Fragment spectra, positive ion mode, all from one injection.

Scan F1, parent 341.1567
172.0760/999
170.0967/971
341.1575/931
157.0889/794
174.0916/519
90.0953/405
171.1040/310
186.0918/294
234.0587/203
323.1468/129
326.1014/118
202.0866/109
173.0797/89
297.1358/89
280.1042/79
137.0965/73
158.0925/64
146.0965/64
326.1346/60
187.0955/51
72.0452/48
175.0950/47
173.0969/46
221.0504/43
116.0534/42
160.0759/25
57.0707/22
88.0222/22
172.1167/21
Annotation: Mass differences fit H2O to 323.1468. Fragments with one fitting formula: 146.0965 C10H12N+. RT 1146 s.

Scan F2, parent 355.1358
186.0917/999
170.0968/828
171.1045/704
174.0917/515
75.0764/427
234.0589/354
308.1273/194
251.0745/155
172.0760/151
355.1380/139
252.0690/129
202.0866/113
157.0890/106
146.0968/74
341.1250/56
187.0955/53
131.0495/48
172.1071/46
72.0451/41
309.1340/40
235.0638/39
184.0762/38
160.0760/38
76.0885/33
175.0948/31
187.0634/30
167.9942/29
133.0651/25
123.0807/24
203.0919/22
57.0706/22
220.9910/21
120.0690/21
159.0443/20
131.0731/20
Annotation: Fragments with one fitting formula: 146.0968 C10H12N+. RT 1147 s.

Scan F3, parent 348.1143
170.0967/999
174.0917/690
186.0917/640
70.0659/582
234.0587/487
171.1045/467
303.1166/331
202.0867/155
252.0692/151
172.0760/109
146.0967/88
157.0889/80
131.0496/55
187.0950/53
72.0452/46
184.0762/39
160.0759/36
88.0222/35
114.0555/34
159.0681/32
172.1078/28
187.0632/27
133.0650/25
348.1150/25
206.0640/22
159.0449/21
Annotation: Fragments with one fitting formula: 146.0967 C10H12N+, 70.0659 C4H8N+. Commonly read as 70.0659 (proline immonium), though other structures fit. RT 1147 s.

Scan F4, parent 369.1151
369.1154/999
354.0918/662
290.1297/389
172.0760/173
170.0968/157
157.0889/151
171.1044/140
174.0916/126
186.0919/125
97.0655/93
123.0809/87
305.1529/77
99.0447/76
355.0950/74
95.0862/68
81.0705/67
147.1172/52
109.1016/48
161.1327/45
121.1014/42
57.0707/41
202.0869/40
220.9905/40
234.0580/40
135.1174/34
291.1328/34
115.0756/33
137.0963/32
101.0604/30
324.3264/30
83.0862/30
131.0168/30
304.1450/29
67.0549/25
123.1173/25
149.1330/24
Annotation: Fragments with one fitting formula: 161.1327 C12H17+, 147.1172 C11H15+, 135.1174 C10H15+, 123.0809 C8H11O+, 121.1014 C9H13+, 109.1016 C8H13+, 99.0447 C5H7O2+, 97.0655 C6H9O+, 95.0862 C7H11+, 81.0705 C6H9+, 57.0707 C4H9+. Formula candidates: C13H25N2O6S2+ (92% of fragment height). RT 1147 s.

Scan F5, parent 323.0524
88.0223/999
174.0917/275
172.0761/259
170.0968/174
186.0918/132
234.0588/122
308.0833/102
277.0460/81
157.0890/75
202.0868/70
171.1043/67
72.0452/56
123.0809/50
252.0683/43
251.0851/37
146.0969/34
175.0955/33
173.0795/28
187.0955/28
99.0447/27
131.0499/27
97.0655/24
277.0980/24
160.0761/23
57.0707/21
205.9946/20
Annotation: Formula candidates: C14H15N2O3S2+ (72% of fragment height). The first would be C14H14N2O3S2 as [M+H]+. If C14H15N2O3S2+: peaks explained: 234.0588 C12H12NO2S+, 202.0868 C12H12NO2+, 186.0918 C12H12NO+, 172.0761 C11H10NO+, 123.0809 C8H11O+, 88.0223 C3H6NS+, 72.0452 C3H6NO+. RT 1147 s.

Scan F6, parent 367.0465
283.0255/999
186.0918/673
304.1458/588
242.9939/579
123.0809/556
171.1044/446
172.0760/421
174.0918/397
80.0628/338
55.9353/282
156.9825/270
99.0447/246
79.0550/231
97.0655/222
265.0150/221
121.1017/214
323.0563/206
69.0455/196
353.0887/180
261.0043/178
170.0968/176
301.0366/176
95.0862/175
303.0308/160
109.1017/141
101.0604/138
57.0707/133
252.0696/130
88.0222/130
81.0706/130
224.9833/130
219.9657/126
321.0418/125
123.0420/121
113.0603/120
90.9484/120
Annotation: Mass differences fit CH2O2 to 321.0418, CH2O2 + H2O to 303.0308. Fragments with one fitting formula: 123.0809 C8H11O+, 121.1017 C9H13+, 113.0603 C6H9O2+, 109.1017 C8H13+, 101.0604 C5H9O2+, 99.0447 C5H7O2+, 97.0655 C6H9O+, 95.0862 C7H11+, 81.0706 C6H9+, 79.0550 C6H7+, 69.0455 C3H5N2+, 57.0707 C4H9+. RT 1147 s.

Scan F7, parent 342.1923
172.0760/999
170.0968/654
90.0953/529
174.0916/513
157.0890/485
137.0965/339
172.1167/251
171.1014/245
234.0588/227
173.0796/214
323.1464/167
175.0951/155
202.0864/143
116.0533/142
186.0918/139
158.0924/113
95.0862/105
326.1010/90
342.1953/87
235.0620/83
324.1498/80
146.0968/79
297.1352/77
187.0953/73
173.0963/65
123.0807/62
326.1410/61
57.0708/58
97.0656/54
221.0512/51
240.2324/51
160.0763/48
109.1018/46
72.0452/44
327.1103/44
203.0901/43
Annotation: Fragments with one fitting formula: 146.0968 C10H12N+, 97.0656 C6H9O+, 95.0862 C7H11+, 57.0708 C4H9+. RT 1147 s.

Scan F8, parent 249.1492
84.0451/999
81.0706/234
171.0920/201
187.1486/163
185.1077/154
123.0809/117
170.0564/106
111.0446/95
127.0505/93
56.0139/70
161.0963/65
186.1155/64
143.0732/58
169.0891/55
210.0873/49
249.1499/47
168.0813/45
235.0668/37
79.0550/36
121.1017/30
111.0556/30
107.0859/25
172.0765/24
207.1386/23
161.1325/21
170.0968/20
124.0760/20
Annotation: Ion formula probably C15H21O3+. Much of the strong signal is not assigned to this ion. RT 1147 s.

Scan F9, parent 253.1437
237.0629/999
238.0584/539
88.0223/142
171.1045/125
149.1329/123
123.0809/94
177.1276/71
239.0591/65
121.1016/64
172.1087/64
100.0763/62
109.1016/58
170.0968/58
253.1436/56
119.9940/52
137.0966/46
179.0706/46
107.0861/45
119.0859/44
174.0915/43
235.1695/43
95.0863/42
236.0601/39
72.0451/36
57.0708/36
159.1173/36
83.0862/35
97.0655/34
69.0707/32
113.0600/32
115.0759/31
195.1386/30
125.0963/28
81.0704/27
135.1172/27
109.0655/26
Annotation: Ion formula probably C14H21O4+. This spectrum alone may not be enough to confirm it. RT 1147 s.

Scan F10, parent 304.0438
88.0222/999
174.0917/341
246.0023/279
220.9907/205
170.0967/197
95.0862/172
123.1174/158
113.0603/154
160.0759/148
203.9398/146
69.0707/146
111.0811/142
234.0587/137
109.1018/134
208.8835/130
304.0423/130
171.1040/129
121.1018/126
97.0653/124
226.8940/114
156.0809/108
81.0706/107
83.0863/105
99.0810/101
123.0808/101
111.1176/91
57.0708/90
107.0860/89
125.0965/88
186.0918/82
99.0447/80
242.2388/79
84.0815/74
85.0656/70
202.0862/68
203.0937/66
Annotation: C13H15NNaO2S2+; most likely C13H15NO2S2 as [M+Na]+. No structure assigned. This ion alone may not settle the call. (p = 0.71). RT 1148 s.
Peak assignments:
  304.0423 C13H15NNaO2S2+ (precursor)
  246.0023 C10H9NNaOS2+ (C3H6O lost)
  234.0587 C12H12NO2S+ (CH3NaS lost)
  186.0918 C12H12NO+
  160.0759 C10H10NO+
  156.0809 C11H10N+
  125.0965 C8H13O+
  123.0808 C8H11O+
  121.1018 C9H13+
  113.0603 C6H9O2+
  111.0811 C7H11O+
  109.1018 C8H13+
  107.0860 C8H11+
  99.0810 C6H11O+
  99.0447 C5H7O2+
  97.0653 C6H9O+
  95.0862 C7H11+
  88.0222 C3H6NS+
  85.0656 C5H9O+
  84.0815 C5H10N+
  83.0863 C6H11+
  81.0706 C6H9+
  69.0707 C5H9+
  57.0708 C4H9+

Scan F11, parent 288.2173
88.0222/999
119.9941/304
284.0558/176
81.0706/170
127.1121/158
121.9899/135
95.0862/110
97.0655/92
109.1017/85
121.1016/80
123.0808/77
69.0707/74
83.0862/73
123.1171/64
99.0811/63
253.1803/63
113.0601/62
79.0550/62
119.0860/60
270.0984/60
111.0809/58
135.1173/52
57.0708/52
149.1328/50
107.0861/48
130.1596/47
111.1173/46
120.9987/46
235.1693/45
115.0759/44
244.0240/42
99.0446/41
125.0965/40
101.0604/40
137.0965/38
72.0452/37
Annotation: C15H30NO4+; most likely C15H26O4 as [M+NH4]+. No structure assigned. Much of the strong signal is not assigned to this ion. RT 1149 s.

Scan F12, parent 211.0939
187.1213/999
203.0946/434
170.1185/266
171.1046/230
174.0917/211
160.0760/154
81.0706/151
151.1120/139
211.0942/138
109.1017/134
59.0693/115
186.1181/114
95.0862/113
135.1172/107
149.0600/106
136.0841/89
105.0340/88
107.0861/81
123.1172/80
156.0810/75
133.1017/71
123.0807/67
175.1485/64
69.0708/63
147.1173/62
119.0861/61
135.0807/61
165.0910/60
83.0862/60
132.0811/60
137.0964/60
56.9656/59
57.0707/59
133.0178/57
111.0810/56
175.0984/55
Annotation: Ion formula probably C9H16NaO4+. This spectrum alone may not be enough to confirm it. Much of the strong signal is not assigned to this ion. RT 1149 s.

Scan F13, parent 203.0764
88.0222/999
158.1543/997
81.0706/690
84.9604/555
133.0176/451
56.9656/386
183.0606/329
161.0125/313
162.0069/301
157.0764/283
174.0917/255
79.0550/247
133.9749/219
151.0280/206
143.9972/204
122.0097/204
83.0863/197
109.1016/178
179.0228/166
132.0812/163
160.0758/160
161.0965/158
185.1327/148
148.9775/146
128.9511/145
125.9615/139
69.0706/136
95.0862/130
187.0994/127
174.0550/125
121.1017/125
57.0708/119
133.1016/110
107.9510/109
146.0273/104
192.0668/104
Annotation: Fragments with one fitting formula: 132.0812 C9H10N+, 83.0863 C6H11+, 81.0706 C6H9+, 79.0550 C6H7+, 69.0706 C5H9+, 57.0708 C4H9+. RT 1149 s.

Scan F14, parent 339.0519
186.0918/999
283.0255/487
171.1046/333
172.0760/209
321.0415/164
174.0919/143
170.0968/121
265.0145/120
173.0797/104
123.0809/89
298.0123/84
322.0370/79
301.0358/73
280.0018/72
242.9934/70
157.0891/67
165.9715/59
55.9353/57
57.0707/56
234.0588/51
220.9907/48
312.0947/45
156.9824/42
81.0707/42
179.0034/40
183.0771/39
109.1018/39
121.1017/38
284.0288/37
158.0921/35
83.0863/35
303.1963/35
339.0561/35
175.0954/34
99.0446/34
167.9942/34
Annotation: Mass differences fit H2O to 321.0415. Fragments with one fitting formula: 123.0809 C8H11O+, 57.0707 C4H9+. RT 1149 s.

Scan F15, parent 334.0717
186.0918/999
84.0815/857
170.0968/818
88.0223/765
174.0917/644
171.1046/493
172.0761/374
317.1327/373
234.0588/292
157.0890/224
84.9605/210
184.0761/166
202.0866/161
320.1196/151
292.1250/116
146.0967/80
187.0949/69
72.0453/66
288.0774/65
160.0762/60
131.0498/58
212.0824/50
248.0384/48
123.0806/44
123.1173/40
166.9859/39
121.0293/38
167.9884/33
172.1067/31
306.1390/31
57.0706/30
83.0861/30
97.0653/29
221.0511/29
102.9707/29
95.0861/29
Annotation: Reads as calcium adduct ion (CaC12H21NO5Cl+). (p = 0.54). RT 1150 s.

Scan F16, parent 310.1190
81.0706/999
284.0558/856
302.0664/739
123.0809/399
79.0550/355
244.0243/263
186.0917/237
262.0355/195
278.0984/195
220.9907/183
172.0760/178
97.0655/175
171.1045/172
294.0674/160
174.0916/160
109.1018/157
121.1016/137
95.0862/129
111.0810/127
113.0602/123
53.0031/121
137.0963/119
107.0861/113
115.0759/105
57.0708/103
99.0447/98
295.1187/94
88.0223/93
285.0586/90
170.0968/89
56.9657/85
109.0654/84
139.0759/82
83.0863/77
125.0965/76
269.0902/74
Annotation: Fragments with one fitting formula: 125.0965 C8H13O+, 123.0809 C8H11O+, 121.1016 C9H13+, 115.0759 C6H11O2+, 113.0602 C6H9O2+, 111.0810 C7H11O+, 109.1018 C8H13+, 109.0654 C7H9O+, 107.0861 C8H11+, 99.0447 C5H7O2+, 97.0655 C6H9O+, 95.0862 C7H11+, 83.0863 C6H11+, 81.0706 C6H9+, 79.0550 C6H7+, 57.0708 C4H9+. RT 1150 s.

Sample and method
Source given for the study: environmental samples
Method: amino acid targeted analysis
Material: fracking fluid
Data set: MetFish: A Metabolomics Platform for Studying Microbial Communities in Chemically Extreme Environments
